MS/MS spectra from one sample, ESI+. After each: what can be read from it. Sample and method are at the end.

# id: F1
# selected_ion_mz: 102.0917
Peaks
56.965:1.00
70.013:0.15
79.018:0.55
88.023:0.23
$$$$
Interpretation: Ion formula probably C5H12NO+. The call may need more than this one scan. Much of the strong signal is not assigned to this ion. Elutes at 3.2 min.

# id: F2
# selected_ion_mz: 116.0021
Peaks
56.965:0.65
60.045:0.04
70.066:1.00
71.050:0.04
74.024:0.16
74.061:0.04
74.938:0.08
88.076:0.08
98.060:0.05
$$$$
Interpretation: Unknown. Elutes at 3.2 min.

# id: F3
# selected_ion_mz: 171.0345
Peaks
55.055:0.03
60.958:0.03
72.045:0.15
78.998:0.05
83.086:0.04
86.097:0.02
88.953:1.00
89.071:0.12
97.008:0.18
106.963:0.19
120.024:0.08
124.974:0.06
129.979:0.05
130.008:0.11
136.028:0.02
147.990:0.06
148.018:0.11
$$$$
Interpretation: Not annotated. Elutes at 3.2 min.

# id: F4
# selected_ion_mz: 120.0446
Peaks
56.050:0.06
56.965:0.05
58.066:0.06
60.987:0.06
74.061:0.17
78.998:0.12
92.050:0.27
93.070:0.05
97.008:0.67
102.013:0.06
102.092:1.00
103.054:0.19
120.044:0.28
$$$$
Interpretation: Ion formula probably C7H6NO+. The call may need more than this one scan. Elutes at 3.2 min.

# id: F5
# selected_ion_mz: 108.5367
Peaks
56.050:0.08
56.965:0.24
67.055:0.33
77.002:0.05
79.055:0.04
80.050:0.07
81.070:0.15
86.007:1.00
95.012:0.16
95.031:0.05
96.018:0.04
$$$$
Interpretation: Unknown. Elutes at 3.2 min.

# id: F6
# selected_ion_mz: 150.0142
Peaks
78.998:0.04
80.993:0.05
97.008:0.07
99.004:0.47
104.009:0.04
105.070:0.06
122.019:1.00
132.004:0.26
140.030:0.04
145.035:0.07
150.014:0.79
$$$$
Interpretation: Neutral losses: H2O to 132.004, CO to 122.019. Elutes at 3.3 min.

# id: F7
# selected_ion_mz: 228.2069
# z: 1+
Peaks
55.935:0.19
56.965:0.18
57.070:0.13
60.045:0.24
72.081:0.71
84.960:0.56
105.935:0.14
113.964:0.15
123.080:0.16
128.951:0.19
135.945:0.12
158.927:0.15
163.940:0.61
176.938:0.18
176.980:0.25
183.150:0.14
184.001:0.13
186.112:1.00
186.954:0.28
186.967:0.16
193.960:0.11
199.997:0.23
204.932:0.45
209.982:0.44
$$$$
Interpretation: Ion formula probably C12H26N3O+. The call may need more than this one scan. Elutes at 3.3 min.

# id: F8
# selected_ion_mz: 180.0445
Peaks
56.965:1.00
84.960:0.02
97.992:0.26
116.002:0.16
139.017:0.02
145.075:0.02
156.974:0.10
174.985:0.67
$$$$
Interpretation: Reads as calcium adduct ion (CaC6H10N3O+). (p = 0.59). Elutes at 3.3 min.

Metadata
Acquired on: Q Exactive Plus
Preparation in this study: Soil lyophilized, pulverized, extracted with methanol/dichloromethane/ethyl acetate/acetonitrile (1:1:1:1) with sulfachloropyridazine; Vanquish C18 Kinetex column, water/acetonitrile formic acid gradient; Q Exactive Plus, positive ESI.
Sample: extract: methanol/dichloromethane/ethyl acetate/acetonitrile 1:1:1:1; setting: city: Ladera Ranch; material: backyard soil; method: C18 reverse phase, positive mode, Q Exactive Plus; state: CA
Study: Universtiy of Oklahoma USA soils 2019
Repository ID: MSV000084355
